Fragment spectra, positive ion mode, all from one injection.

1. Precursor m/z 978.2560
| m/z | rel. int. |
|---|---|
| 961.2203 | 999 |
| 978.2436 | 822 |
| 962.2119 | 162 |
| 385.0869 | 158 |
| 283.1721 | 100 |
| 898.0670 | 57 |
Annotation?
Likely O=C1OCCOC(=O)c2ccc(cc2)C(=O)OCCOC(=O)c2ccc(cc2)C(=O)OCCOC(=O)c2ccc(cc2)C(=O)OCCOC(=O)c2ccc(cc2)C(=O)OCCOC(=O)c2ccc1cc2 (C50H40O20, [M+NH4]+). This scan alone may not settle the call. (p = 0.75). It comes off at 175 s.
Possible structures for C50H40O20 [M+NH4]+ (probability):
- O=C1OCCOC(=O)c2ccc(cc2)C(=O)OCCOC(=O)c2ccc(cc2)C(=O)OCCOC(=O)c2ccc(cc2)C(=O)OCCOC(=O)c2ccc(cc2)C(=O)OCCOC(=O)c2ccc1cc2 0.75
- not listed 0.25
Assigned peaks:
- 961.2203: C50H41O20+
- 962.2119: C49H40NO20+
- 978.2436: precursor

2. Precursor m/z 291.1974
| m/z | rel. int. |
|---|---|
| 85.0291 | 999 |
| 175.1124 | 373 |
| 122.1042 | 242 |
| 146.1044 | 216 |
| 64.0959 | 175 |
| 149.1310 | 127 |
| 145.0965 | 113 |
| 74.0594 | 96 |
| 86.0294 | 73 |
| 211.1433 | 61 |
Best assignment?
Tentative composition C18H27O3+. (p = 0.77). It comes off at 179 s.
Possible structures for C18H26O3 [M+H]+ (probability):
- ethyl (E)-4-[2,5-di(propan-2-yl)phenoxy]but-2-enoate, CCOC(=O)C=CCOc1cc(C(C)C)ccc1C(C)C 0.12
- not listed 0.88
Assigned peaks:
- 85.0291: C4H5O2+
- 175.1124: C12H15O+

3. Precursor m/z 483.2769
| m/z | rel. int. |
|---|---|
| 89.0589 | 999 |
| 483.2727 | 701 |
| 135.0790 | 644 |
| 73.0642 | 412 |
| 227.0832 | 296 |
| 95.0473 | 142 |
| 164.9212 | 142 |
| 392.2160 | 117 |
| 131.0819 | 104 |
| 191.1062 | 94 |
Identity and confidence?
Tentative composition C27H40NaO6+. This ion alone may not settle the call. (p = 0.66). It comes off at 180 s.
Assigned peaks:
- 73.0642: C4H9O+
- 95.0473: C4H8NaO+
- 191.1062: C12H15O2+
- 392.2160: C20H33NaO6+•
- 483.2727: precursor

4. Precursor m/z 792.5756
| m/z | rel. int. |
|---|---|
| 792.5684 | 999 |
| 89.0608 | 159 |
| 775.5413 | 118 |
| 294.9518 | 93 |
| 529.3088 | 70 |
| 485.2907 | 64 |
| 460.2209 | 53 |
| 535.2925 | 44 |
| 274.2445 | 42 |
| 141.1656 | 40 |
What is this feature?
Tentative composition C38H82NO15+. This scan alone may not settle the call. It comes off at 182 s.

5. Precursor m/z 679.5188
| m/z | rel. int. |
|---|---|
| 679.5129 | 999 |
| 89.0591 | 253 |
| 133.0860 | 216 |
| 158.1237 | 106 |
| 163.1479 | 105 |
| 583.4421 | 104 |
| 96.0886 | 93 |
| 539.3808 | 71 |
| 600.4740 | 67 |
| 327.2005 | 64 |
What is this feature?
Tentative composition C40H71O8+. (p = 0.79). It comes off at 183 s.
Possible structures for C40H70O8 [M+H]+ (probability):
- bis[2-(2-dodecoxyethoxy)ethyl] benzene-1,2-dicarboxylate, CCCCCCCCCCCCOCCOCCOC(=O)c1ccccc1C(=O)OCCOCCOCCCCCCCCCCCC 0.13
- not listed 0.87
Assigned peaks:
- 163.1479: C12H19+
- 327.2005: C14H31O8+
- 600.4740: C38H64O5+•
- 679.5129: precursor

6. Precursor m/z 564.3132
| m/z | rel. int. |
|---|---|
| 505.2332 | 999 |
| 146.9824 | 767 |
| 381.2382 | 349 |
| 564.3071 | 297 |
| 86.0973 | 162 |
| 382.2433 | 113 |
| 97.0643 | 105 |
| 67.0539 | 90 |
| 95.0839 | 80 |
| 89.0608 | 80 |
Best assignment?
Tentatively the lipid LPC 20:5 (C28H48NO7P, [M+Na]+). This scan alone may not settle the call. (p = 0.66). It comes off at 186 s.
Assigned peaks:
- 67.0539: C5H7+
- 86.0973: C5H12N+
- 97.0643: C6H9O+
- 146.9824: C2H5NaO4P+
- 505.2332: C25H39NaO7P+
- 564.3071: precursor

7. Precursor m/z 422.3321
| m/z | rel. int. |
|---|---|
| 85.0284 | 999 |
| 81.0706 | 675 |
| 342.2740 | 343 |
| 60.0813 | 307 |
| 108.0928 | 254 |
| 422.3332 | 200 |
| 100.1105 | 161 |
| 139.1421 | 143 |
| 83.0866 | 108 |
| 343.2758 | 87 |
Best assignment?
Tentative composition C25H44NO4+. Class: Fatty Acyls. (p = 0.83). It comes off at 187 s.
Assigned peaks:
- 60.0813: C3H10N+
- 81.0706: C6H9+
- 85.0284: C4H5O2+

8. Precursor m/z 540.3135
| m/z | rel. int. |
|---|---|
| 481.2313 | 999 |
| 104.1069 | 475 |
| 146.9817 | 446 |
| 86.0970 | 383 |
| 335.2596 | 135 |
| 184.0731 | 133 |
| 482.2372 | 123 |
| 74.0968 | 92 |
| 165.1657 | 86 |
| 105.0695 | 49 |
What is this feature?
C26H48NNaO7P+; most likely C26H48NO7P as [M+Na]+. No structure assigned. Class: Glycerophospholipids. (p = 0.96). It comes off at 190 s.
Assigned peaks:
- 74.0968: C4H12N+
- 86.0970: C5H12N+
- 104.1069: C5H14NO+
- 105.0695: C8H9+
- 146.9817: C2H5NaO4P+
- 335.2596: C21H35O3+
- 481.2313: C23H39NaO7P+

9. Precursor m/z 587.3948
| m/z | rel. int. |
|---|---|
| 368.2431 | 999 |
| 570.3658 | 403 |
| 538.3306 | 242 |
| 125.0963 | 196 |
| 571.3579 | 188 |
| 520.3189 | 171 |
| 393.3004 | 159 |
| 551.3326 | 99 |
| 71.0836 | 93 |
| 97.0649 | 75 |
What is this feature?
Mass differences fit NH3 to 570.3658. Candidate ion formulas, none certain: C30H55N2O9+ (71% of fragment height); C34H52N4NaO3+ (88% of fragment height). Top candidate: [M+NH4]+ of C30H51NO9. Assuming C30H55N2O9+: fragment formulas: 571.3579 C29H51N2O9+, 570.3658 C30H52NO9+, 393.3004 C24H41O4+, 368.2431 C20H34NO5+, 125.0963 C8H13O+, 97.0649 C6H9O+. It comes off at 191 s.

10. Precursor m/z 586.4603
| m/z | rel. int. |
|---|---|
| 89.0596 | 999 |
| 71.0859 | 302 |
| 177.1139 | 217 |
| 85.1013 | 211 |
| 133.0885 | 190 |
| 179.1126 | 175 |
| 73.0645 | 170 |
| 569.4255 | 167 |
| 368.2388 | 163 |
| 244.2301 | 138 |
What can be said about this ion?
Tentative composition C29H64NO10+. This scan alone may not settle the call. (p = 0.85). It comes off at 194 s.
Assigned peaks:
- 71.0859: C5H11+
- 73.0645: C4H9O+
- 85.1013: C6H13+
- 89.0596: C4H9O2+
- 177.1139: C11H15NO+•
- 569.4255: C29H61O10+

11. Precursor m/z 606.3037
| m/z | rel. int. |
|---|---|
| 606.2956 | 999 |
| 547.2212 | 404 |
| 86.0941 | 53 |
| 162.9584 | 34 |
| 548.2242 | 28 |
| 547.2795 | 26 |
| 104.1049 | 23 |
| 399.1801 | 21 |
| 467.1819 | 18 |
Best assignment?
Tentative composition C30H50KNO7P+. This ion alone may not settle the call. (p = 0.55). It comes off at 197 s.
Assigned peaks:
- 547.2212: C27H41KO7P+
- 606.2956: precursor

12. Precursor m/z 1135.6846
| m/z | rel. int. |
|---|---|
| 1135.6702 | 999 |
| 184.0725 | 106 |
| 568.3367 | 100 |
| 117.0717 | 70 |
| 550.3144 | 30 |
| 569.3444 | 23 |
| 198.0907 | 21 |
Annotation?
Tentative composition C60H101N2O14P2+. It comes off at 197 s.

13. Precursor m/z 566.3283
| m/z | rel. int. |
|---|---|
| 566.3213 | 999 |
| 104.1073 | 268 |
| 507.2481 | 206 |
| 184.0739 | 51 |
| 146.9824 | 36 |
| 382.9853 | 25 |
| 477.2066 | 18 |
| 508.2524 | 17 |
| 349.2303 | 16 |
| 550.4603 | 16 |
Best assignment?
Probably LPC 20:4, C28H50NO7P, as [M+Na]+. (p = 0.85). It comes off at 198 s.
Assigned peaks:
- 104.1073: C5H14NO+
- 146.9824: C2H5NaO4P+
- 507.2481: C25H41NaO7P+
- 566.3213: precursor

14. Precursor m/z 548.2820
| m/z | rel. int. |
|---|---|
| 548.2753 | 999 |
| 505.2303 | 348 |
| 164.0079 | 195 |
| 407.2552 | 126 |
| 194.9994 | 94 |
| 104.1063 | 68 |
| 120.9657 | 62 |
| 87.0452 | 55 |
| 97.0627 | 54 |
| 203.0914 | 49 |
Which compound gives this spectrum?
Tentatively the lipid LPE 22:6 (C27H44NO7P, [M+Na]+). (p = 0.63). It comes off at 199 s.
Assigned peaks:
- 97.0627: C4H10NaO+
- 104.1063: C5H14NO+
- 164.0079: C2H8NNaO4P+
- 407.2552: C25H36NaO3+
- 505.2303: C25H39NaO7P+
- 548.2753: precursor

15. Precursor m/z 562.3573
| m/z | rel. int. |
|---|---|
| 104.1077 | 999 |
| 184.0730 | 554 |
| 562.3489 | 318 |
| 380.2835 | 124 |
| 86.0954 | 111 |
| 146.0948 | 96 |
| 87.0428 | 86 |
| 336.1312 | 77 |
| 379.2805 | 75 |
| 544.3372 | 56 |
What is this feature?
Probably PC 20:2, C28H52NO8P, as [M+H]+. (p = 0.80). It comes off at 204 s.
Assigned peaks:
- 86.0954: C5H12N+
- 104.1077: C5H14NO+
- 184.0730: C5H15NO4P+
- 544.3372: C28H51NO7P+
- 562.3489: precursor

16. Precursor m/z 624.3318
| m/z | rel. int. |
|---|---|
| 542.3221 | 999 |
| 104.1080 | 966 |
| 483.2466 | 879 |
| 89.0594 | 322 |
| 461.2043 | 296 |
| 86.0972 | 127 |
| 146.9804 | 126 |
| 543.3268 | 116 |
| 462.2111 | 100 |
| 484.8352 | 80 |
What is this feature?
By mass alone: 89.0594 C4H9O2+, 86.0972 C5H12N+. It comes off at 204 s.

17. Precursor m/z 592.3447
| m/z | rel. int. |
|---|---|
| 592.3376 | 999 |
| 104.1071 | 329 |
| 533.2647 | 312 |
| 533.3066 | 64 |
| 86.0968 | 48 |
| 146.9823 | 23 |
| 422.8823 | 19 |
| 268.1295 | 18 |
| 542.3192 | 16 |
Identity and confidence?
Tentatively the lipid LPC 22:5 (C30H52NO7P, [M+Na]+). (p = 0.57). It comes off at 206 s.
Assigned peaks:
- 86.0968: C5H12N+
- 104.1071: C5H14NO+
- 146.9823: C2H5NaO4P+
- 533.2647: C27H43NaO7P+
- 542.3192: C26H50NNaO7P+
- 592.3376: precursor

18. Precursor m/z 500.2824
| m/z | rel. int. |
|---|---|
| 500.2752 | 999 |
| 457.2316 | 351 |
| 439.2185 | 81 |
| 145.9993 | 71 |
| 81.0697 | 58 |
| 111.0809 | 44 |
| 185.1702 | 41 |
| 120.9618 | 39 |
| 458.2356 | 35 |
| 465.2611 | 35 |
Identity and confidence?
Probably LPE 18:2, C23H44NO7P, as [M+Na]+. (p = 0.90). It comes off at 208 s.
Assigned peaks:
- 81.0697: C6H9+
- 111.0809: C7H11O+
- 145.9993: C4H5NO3P+
- 457.2316: C21H39NaO7P+
- 500.2752: precursor

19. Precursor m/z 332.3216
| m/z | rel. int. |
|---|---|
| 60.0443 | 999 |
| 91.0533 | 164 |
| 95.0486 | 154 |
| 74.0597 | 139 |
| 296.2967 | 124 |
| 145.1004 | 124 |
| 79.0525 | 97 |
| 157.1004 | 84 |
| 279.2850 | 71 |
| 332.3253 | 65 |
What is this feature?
Mass differences fit 2 H2O to 296.2967. By mass alone: 74.0597 C3H8NO+, 60.0443 C2H6NO+. It comes off at 210 s.

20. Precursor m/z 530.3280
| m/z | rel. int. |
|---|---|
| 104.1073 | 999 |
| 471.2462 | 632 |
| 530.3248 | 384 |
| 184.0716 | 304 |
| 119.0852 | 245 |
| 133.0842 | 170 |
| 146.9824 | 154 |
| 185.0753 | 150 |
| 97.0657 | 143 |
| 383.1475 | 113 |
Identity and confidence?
Probably LPC 17:1, C25H50NO7P, as [M+Na]+. (p = 0.76). It comes off at 213 s.
Assigned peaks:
- 97.0657: C6H9O+
- 104.1073: C5H14NO+
- 119.0852: C9H11+
- 146.9824: C2H5NaO4P+
- 471.2462: C22H41NaO7P+
- 530.3248: precursor

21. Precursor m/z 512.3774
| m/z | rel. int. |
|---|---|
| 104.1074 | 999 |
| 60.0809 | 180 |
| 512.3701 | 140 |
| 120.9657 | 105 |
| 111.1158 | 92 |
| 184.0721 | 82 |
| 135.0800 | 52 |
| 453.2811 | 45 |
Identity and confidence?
C25H55NO7P+; most likely C25H54NO7P as [M+H]+. No structure assigned. Class: Glycerophospholipids. (p = 0.89). It comes off at 217 s.
Possible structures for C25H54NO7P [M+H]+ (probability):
- 1-O-(2-methoxyhexadecyl)-glycerol-3-phosphocholine, CCCCCCCCCCCCCCC(COCC(O)COP(=O)([O-])OCC[N+](C)(C)C)OC 0.30
- not listed 0.70
Assigned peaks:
- 60.0809: C3H10N+
- 104.1074: C5H14NO+
- 111.1158: C8H15+
- 135.0800: C9H11O+
- 184.0721: C5H15NO4P+
- 512.3701: precursor

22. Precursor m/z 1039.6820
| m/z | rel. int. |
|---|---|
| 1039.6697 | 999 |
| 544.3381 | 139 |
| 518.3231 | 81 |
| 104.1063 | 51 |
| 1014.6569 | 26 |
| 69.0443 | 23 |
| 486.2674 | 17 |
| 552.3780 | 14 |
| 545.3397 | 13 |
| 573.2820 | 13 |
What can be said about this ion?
Tentative composition C52H101N2O14P2+. This ion alone may not settle the call. (p = 0.79). It comes off at 220 s.
Assigned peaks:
- 69.0443: C3H5N2+
- 104.1063: C5H14NO+
- 1039.6697: precursor

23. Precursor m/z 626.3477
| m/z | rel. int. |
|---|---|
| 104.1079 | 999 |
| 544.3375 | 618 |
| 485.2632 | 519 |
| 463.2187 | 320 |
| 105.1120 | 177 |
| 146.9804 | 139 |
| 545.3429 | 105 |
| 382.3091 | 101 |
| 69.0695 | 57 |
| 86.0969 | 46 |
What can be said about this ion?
By mass alone: 104.1079 C5H14NO+, 69.0695 C5H9+. It comes off at 222 s.

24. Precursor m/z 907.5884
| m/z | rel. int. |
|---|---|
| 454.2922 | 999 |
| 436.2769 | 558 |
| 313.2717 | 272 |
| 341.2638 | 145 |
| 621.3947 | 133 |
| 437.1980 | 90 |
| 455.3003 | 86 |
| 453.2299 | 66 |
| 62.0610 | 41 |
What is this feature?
Probably PE O-16:0, C21H44NO7P, as [2M+H]+. This ion alone may not settle the call. (p = 0.79). It comes off at 222 s.
Assigned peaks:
- 62.0610: C2H8NO+
- 313.2717: C19H37O3+

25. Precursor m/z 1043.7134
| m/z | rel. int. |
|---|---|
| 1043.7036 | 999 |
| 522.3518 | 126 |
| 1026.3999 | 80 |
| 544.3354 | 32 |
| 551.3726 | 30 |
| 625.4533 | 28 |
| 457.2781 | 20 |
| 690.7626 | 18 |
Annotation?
The ion is C52H105N2O14P2+. This scan alone may not settle the call. It comes off at 223 s.

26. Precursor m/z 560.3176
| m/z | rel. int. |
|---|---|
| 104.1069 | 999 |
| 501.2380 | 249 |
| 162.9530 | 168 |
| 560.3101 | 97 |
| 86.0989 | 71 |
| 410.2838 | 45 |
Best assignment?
Probably LPC 18:1, C26H52NO7P, as [M+K]+. (p = 0.88). It comes off at 224 s.
Assigned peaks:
- 104.1069: C5H14NO+
- 501.2380: C23H43KO7P+
- 560.3101: precursor

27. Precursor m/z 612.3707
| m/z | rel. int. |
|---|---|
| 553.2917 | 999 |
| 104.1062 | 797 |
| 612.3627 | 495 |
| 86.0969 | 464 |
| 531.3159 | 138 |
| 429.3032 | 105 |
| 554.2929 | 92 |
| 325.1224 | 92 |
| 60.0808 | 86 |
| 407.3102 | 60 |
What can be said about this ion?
Probably PC 22:2, C30H56NO8P, as [M+Na]+. (p = 0.84). It comes off at 226 s.
Assigned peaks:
- 60.0808: C3H10N+
- 86.0969: C5H12N+
- 104.1062: C5H14NO+
- 407.3102: C23H44NaO4+
- 553.2917: C27H47NaO8P+
- 612.3627: precursor

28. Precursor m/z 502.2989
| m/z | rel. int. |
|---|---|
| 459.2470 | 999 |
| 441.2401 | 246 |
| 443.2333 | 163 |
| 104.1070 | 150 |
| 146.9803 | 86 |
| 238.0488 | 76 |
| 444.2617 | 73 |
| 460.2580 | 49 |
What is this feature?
C23H46NNaO7P+; most likely C23H46NO7P as [M+Na]+. No structure assigned. Class: Glycerophospholipids. (p = 0.93). It comes off at 227 s.
Assigned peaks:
- 104.1070: C5H14NO+
- 441.2401: C21H39NaO6P+
- 459.2470: C21H41NaO7P+

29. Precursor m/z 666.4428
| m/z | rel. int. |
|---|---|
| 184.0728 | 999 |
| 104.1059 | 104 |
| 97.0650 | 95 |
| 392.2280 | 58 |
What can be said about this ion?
Tentative composition C33H65NO10P+. (p = 0.67). It comes off at 228 s.
Assigned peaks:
- 97.0650: C6H9O+
- 104.1059: C5H14NO+
- 184.0728: C5H15NO4P+

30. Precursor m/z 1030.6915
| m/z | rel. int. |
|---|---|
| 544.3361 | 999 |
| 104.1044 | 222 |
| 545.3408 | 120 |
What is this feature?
Tentative composition C48H103N3NaO14P2+. This ion alone may not settle the call. Much of the strong signal is not assigned to this ion. It comes off at 229 s.

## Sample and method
Acquired on: 6560 Q-TOF LC/MS
Study design: Untargeted LC-HRMS lipidomics platform applied to zebrafish liver tissue.
Preparation in this study: Lipid extraction of zebrafish liver; LC-MS/MS on an Agilent 6560 ion mobility Q-TOF, MS2 acquisition of pooled QC samples.
Run type: pooled QC
Project: Lipidomics of zebrafish liver tissues
Keywords: lipidomics
